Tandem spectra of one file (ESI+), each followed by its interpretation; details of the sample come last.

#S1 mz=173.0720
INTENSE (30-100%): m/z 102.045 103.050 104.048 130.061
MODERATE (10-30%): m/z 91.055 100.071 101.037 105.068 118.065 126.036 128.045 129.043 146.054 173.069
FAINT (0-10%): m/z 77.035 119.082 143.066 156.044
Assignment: Ion C10H9N2O+, likely [M+H]+ of C10H8N2O; structure open. RT 3.8 min.

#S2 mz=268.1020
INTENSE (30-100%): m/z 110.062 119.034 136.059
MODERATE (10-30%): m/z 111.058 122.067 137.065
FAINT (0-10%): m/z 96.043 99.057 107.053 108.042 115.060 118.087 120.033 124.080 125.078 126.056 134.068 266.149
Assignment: Precursor loses C5H8O4 to 136.059. Small ions: 118.087 C5H12NO2+. Formula: undetermined. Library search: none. RT 2.1 min.

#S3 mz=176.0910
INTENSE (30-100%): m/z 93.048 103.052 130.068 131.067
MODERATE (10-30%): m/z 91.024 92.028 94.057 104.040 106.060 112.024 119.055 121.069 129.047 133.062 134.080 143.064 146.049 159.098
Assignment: Precursor loses C2H2O to 134.080. Small ions: 134.080 C5H12NO3+. Formula: undetermined. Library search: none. RT 3.7 min.

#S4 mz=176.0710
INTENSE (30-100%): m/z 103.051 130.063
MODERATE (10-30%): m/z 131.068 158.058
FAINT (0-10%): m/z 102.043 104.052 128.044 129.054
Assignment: Ion C10H10NO2+, likely [M+H]+ of C10H9NO2; structure open. A better scan would help confirm this. Estimated probability 0.81. RT 4.2 min.
Peak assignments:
  m/z 130.063 C9H8N+
  m/z 158.058 C10H8NO+

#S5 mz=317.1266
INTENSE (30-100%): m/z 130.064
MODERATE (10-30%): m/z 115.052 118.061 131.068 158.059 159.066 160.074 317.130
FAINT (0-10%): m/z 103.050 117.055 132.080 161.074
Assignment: Tentative composition C20H17N2O2+. Estimated probability 0.61. RT 3.9 min.
Peak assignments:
  m/z 103.050 C3H7N2O2+
  m/z 115.052 C9H7+
  m/z 130.064 C9H8N+
  m/z 132.080 C9H10N+
  m/z 158.059 C10H8NO+
  m/z 160.074 C10H10NO+
  m/z 317.130 precursor

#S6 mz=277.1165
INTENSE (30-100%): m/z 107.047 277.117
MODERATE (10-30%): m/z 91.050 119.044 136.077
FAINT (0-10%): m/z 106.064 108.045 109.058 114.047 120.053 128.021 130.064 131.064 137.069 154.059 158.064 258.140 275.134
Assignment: [M+H]+ of C14H16N2O4; a weak lead is cyclo(3-Hydroxy-Pro-Tyr), O=C1NC(Cc2ccc(O)cc2)C(=O)N2CC(O)CC12 or something close to it. Likely class: Carboxylic acids and derivatives. A better scan would help confirm this. Estimated probability 0.51. RT 4.4 min.
Ranked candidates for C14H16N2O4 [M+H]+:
  cyclo(3-Hydroxy-Pro-Tyr), O=C1NC(Cc2ccc(O)cc2)C(=O)N2CC(O)CC12 (0.35)
  none of these (0.65)
Peak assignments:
  m/z 91.050 C2H7N2O2+
  m/z 106.064 C7H8N+
  m/z 107.047 C7H7O+
  m/z 108.045 C6H6NO+
  m/z 119.044 C3H7N2O3+
  m/z 130.064 C9H8N+
  m/z 136.077 C8H10NO+
  m/z 137.069 C7H9N2O+
  m/z 277.117 precursor

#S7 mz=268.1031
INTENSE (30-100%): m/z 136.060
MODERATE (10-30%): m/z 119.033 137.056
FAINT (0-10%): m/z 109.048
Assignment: [M+H]+ of C10H13N5O4, probably Adenosine, Nc1ncnc2c1ncn2C1OC(CO)C(O)C1O. Estimated probability 0.76. RT 2.6 min.
Ranked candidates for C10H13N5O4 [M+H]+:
  Adenosine, Nc1ncnc2c1ncn2C1OC(CO)C(O)C1O (0.76)
  none of these (0.24)
Peak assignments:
  m/z 109.048 C3H9O4+
  m/z 137.056 C3H9N2O4+

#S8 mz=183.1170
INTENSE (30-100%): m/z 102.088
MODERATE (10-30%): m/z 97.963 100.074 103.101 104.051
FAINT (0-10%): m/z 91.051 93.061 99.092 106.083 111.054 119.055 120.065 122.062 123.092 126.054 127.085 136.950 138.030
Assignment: Formula: undetermined. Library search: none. RT 4.0 min.

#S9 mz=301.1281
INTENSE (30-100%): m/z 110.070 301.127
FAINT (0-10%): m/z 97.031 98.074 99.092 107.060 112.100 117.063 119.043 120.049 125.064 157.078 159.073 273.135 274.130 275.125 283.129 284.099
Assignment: Precursor loses NH3 to 284.099. Small ions: 99.092 C5H11N2+. Formula: undetermined. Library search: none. RT 2.8 min.

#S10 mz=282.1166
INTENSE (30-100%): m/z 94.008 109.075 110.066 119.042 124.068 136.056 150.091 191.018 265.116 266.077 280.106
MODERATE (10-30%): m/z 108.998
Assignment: Tentative composition C11H16N5O4+. A better scan would help confirm this. RT 3.6 min.

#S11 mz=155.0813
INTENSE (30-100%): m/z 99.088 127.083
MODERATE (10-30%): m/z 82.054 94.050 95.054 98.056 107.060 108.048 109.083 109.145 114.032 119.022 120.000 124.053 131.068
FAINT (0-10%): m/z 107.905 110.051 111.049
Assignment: Tentative composition C7H11N2O2+. Some main peaks are unassigned, so the spectrum may be mixed. RT 3.2 min.

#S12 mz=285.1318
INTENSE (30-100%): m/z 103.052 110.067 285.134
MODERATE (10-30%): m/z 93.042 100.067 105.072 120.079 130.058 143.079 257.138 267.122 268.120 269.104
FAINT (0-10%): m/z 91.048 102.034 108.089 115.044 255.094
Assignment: Precursor loses H2O to 267.122. Formula: undetermined. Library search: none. RT 4.1 min.

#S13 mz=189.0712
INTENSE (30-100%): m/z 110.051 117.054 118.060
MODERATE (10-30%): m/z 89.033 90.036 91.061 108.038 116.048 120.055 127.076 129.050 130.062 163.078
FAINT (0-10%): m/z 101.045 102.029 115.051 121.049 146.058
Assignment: Precursor loses C2H4O2 to 129.050. Formula: undetermined. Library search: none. RT 2.8 min.

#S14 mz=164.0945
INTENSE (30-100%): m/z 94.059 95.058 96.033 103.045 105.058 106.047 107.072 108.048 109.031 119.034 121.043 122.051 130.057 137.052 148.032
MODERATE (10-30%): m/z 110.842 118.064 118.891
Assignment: Formula: undetermined. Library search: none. RT 3.0 min.

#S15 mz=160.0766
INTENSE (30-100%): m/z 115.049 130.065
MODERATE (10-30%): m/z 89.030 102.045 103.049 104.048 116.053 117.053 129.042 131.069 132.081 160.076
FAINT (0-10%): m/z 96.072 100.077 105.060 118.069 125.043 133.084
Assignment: Ion C10H10NO+, likely [M+H]+ of C10H9NO; structure open. Some main peaks are unassigned, so the spectrum may be mixed. RT 2.1 min.

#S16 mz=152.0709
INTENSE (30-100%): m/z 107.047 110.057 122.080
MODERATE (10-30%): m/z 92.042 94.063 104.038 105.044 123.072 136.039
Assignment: Ion C8H10NO2+, likely [M+H]+ of C8H9NO2; structure open. Some main peaks are unassigned, so the spectrum may be mixed. RT 4.1 min.

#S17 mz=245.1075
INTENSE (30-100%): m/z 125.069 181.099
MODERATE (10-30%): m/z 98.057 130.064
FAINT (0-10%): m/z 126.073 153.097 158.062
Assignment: Tentative formulas, best first: C9H17N4O2S+ 0.09. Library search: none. RT 3.7 min.

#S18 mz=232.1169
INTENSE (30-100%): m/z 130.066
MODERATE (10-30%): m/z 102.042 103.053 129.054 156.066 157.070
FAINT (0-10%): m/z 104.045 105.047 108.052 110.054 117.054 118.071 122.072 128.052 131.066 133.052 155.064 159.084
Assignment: Tentative formulas, best first: C10H18NO5+ 0.27. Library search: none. RT 4.3 min.

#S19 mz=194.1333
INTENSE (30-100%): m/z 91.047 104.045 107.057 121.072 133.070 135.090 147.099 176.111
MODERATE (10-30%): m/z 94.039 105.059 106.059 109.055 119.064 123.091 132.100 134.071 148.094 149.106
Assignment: Small ions: 148.094 C6H14NO3+. Formula: undetermined. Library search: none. RT 3.2 min.

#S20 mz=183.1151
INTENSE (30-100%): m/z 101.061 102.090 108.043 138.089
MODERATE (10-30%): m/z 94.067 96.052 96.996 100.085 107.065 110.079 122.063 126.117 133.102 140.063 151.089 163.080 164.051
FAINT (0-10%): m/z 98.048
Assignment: Precursor loses CH4O to 151.089. Small ions: 101.061 C5H9O2+. Formula: undetermined. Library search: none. RT 4.1 min.

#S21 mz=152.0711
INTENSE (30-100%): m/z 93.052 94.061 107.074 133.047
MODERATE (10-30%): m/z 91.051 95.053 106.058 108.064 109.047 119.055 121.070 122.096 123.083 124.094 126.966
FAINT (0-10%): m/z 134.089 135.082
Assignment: Tentative composition C8H10NO2+. Some main peaks are unassigned, so the spectrum may be mixed. RT 2.1 min.

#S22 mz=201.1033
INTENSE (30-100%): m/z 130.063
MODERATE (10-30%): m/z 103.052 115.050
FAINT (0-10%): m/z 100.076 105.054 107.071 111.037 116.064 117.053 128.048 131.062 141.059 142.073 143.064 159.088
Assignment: Ion C12H13N2O+, likely [M+H]+ of C12H12N2O; structure open. Estimated probability 0.82. RT 3.3 min.
Peak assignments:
  m/z 103.052 C8H7+
  m/z 130.063 C9H8N+

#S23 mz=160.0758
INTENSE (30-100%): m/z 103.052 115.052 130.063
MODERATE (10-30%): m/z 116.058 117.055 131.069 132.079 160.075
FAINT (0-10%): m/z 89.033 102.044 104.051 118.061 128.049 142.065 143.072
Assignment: Ion C10H10NO+, likely [M+H]+ of C10H9NO; structure open. Estimated probability 0.76. RT 3.2 min.
Peak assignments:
  m/z 115.052 C9H7+
  m/z 128.049 C9H6N+
  m/z 130.063 C9H8N+
  m/z 132.079 C9H10N+
  m/z 142.065 C10H8N+
  m/z 160.075 precursor

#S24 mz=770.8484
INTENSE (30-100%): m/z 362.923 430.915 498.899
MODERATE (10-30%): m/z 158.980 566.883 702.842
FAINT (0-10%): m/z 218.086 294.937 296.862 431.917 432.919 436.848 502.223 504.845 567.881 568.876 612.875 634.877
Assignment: Reads as salt cluster ion (C11H7O18F6Na10+). A better scan would help confirm this. Estimated probability 0.86. RT 1.9 min.

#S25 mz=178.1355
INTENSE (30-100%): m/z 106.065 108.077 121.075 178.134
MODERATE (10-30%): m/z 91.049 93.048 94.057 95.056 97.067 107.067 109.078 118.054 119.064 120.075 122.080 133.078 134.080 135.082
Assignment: Precursor loses C2H7N to 133.078. Formula: undetermined. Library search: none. RT 2.1 min.

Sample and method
Species: Bacteria (unidentified marine isolate)
Acquired on: micrOTOF-Q II
Study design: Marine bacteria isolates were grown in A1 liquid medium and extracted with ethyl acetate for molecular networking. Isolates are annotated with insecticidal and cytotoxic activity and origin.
Sample: extract: ethyl acetate; medium: A1 liquid medium; material: bacterial culture extract; method: C18 reverse phase, ESI positive, micrOTOF-Q II; insecticidal activity class: C
Study: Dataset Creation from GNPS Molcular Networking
Keywords: Marine, Bacteria
MassIVE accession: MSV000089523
